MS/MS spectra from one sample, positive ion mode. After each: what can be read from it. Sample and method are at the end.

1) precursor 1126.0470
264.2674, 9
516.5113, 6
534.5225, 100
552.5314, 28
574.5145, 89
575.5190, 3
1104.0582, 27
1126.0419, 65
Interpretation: Ion formula probably C70H138N2NaO6+. Much of the strong signal is not assigned to this ion. RT 435 s.

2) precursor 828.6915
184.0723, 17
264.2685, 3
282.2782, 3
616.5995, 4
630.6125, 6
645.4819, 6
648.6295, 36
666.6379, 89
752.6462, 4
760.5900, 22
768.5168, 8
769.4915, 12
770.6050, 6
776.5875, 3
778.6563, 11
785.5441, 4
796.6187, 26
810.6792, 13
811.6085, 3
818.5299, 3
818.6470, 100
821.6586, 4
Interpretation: Ion formula C48H94NO9+; adduct and structure open. Class: Sphingolipids. (p = 0.96). RT 465 s.
Peak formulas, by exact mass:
- 810.6792: C48H92NO8+
- 778.6563: C47H88NO7+
- 666.6379: C42H84NO4+
- 648.6295: C42H82NO3+
- 184.0723: C9H12O4+•

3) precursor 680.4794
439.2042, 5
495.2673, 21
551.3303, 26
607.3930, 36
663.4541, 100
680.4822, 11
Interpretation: [M+NH4]+ of C42H63O4P, probably Tris(2,4-di-tert-butylphenyl)phosphate, CC(C)(C)c1ccc(OP(=O)(Oc2ccc(C(C)(C)C)cc2C(C)(C)C)Oc2ccc(C(C)(C)C)cc2C(C)(C)C)c(C(C)(C)C)c1. Class: Organic phosphoric acids and derivatives. (p = 0.73). RT 460 s.
Chance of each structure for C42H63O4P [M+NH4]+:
- 73% Tris(2,4-di-tert-butylphenyl)phosphate, CC(C)(C)c1ccc(OP(=O)(Oc2ccc(C(C)(C)C)cc2C(C)(C)C)Oc2ccc(C(C)(C)C)cc2C(C)(C)C)c(C(C)(C)C)c1
- 4% tris(3,5-ditert-butylphenyl) phosphate, CC(C)(C)c1cc(OP(=O)(Oc2cc(C(C)(C)C)cc(C(C)(C)C)c2)Oc2cc(C(C)(C)C)cc(C(C)(C)C)c2)cc(C(C)(C)C)c1
- 23% other
Peak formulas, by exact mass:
- 680.4822: precursor
- 663.4541: C42H64O4P+
- 607.3930: C38H56O4P+
- 551.3303: C34H48O4P+
- 495.2673: C30H40O4P+
- 439.2042: C26H32O4P+

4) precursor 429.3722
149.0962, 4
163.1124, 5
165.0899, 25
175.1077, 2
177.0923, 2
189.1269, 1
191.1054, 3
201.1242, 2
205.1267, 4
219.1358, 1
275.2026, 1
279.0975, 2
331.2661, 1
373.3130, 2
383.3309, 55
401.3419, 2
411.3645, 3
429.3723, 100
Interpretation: Ion formula C29H49O2+; adduct and structure open. A better scan would help confirm this. (p = 0.96). RT 464 s.
Chance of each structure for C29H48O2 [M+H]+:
- 23% Cc1c(C)c2c(c(C)c1O)CCC(C)(C=CCC(C)CCCC(C)CCCC(C)C)O2
- 77% other
Peak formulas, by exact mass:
- 429.3723: precursor
- 411.3645: C29H47O+
- 401.3419: C27H45O2+
- 383.3309: C27H43O+
- 163.1124: C11H15O+
- 149.0962: C10H13O+

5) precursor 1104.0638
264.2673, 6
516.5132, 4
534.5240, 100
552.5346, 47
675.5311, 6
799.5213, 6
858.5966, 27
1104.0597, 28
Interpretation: Ion formula probably C70H139N2O6+. Much of the strong signal is not assigned to this ion. RT 435 s.

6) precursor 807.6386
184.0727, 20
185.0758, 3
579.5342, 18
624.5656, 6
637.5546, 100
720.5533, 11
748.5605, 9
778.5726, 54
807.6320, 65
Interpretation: Probably SM 40:2;O2, C45H89N2O6P, as [M+Na]+. (p = 0.79). RT 440 s.
Peak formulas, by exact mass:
- 807.6320: precursor
- 748.5605: C42H80NNaO6P+

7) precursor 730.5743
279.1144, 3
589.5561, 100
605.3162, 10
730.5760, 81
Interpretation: Ion formula probably C41H81NO7P+. Class: Glycerophospholipids. (p = 0.87). RT 448 s.
Peak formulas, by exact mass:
- 730.5760: precursor
- 589.5561: C39H73O3+

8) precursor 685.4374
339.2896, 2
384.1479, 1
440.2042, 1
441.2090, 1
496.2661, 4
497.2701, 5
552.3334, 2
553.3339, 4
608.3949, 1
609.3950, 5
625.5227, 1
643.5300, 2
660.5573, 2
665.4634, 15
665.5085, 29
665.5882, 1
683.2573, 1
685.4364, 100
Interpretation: Ion formula C42H63NaO4P+; adduct and structure open. A better scan would help confirm this. RT 462 s.

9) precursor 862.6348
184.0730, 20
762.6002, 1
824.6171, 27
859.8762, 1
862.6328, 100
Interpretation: C50H89NO8P+; most likely C50H88NO8P as [M+H]+. No structure assigned. (p = 0.78). RT 437 s.
Peak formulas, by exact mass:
- 862.6328: precursor
- 824.6171: C47H87NO8P+
- 184.0730: C5H15NO4P+

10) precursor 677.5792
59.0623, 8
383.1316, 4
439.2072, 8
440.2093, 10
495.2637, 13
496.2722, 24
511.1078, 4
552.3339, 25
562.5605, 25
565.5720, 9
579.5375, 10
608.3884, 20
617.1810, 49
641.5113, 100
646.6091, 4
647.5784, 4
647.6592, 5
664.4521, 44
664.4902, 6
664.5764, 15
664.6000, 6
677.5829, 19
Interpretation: Ion formula probably C41H77N2O5+. A better scan would help confirm this. Much of the strong signal is not assigned to this ion. RT 467 s.

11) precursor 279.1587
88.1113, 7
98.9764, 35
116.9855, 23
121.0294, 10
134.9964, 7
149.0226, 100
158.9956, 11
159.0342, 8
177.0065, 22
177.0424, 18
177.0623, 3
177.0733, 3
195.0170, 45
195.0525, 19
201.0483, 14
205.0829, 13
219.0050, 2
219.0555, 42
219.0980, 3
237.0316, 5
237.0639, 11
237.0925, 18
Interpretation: C16H23O4+; most likely C16H22O4 as [M+H]+. No structure assigned. Much of the strong signal is not assigned to this ion. RT 463 s.

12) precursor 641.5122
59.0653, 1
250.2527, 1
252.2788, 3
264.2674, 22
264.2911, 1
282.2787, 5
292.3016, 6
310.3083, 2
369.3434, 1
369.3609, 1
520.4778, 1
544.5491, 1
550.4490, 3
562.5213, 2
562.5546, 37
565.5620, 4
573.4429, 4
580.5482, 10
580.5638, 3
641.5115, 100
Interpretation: Ion formula probably C39H70NaO5+. A better scan would help confirm this. RT 467 s.

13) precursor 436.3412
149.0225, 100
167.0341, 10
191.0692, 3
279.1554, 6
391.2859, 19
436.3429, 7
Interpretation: C26H46NO4+; most likely C26H42O4 as [M+NH4]+. No structure assigned. Class: Benzene and substituted derivatives. A better scan would help confirm this. (p = 0.87). RT 466 s.
Peak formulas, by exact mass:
- 436.3429: precursor
- 391.2859: C24H39O4+
- 167.0341: C8H7O4+
- 149.0225: C8H5O3+

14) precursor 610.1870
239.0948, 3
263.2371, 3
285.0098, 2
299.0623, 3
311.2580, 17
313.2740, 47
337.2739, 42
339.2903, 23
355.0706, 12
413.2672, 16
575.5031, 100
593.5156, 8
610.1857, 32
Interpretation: Likely siloxane background ion. A better scan would help confirm this. (p = 0.92). RT 459 s.

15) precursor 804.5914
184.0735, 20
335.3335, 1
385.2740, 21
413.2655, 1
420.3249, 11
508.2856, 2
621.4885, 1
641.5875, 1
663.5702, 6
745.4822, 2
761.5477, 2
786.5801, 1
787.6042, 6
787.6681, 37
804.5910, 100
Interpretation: Ion formula C47H83NO7P+; adduct and structure open. Class: Glycerophospholipids. (p = 0.94). RT 469 s.
Peak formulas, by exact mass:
- 804.5910: precursor
- 761.5477: C45H78O7P+
- 508.2856: C27H43NO6P+
- 184.0735: C5H15NO4P+

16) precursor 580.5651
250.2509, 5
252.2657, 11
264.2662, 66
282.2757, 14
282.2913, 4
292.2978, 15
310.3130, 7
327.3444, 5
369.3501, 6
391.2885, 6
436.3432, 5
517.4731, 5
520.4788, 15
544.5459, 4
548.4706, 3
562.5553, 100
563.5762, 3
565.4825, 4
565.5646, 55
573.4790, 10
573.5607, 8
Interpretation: Ion formula C37H74NO3+; adduct and structure open. A better scan would help confirm this. RT 467 s.

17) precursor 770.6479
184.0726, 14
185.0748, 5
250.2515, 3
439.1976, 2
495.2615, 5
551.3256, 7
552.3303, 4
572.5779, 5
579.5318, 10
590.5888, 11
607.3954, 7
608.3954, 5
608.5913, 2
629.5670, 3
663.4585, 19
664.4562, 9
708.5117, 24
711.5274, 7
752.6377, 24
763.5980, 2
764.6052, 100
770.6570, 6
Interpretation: Ion formula probably C45H88NO8+. Much of the strong signal is not assigned to this ion. RT 465 s.

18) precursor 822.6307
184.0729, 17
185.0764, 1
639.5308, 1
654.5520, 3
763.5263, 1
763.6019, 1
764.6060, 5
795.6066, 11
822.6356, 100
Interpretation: Probably PC O-40:5, C48H88NO7P, as [M+H]+. (p = 0.74). RT 437 s.
Peak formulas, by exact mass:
- 822.6356: precursor
- 764.6060: C46H85O6P+•
- 763.6019: C46H84O6P+
- 184.0729: C5H15NO4P+

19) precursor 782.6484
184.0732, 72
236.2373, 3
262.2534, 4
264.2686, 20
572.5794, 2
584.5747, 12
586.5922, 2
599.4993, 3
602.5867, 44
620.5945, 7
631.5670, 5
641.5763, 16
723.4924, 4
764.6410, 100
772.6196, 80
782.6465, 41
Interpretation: Neutral losses: H2O to 764.6410, C6H12O6 to 602.5867. Formula: undetermined. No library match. RT 449 s.

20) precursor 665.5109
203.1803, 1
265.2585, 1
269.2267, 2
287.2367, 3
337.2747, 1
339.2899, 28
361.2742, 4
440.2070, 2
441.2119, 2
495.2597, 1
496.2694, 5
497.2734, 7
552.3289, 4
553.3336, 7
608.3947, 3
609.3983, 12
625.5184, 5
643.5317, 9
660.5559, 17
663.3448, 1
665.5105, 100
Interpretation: Ion formula probably C41H70NaO5+. RT 461 s.

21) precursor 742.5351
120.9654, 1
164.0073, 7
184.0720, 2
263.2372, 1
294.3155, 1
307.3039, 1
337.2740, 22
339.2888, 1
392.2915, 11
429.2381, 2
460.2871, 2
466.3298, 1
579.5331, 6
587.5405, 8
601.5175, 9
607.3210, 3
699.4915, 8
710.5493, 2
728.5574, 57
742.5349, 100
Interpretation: Ion formula probably C39H78NNaO8P+. Class: Glycerophospholipids. A better scan would help confirm this. (p = 0.76). RT 441 s.
Peak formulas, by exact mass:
- 742.5349: precursor
- 699.4915: C37H73NaO8P+
- 601.5175: C37H70NaO4+
- 337.2740: C21H37O3+
- 164.0073: C2H8NNaO4P+

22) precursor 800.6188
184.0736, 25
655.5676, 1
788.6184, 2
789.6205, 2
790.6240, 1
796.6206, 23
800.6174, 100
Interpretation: Ion formula probably C45H87NO8P+. Class: Glycerophospholipids. (p = 0.76). RT 442 s.
Peak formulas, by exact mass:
- 800.6174: precursor
- 184.0736: C5H15NO4P+

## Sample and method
Species: Mus musculus
Study design: Mouse dams were fed control, Mediterranean or Western high-fat diets, with or without bisphenol A, before and during pregnancy and lactation. Offspring were weaned onto control diet and their plasma was profiled by untargeted LC-MS at 10 months. The study asks whether prenatal diet affects metabolic programming.
Time: 10 months
Material: plasma
Treatment: maternal Mediterranean diet plus BPA
Study: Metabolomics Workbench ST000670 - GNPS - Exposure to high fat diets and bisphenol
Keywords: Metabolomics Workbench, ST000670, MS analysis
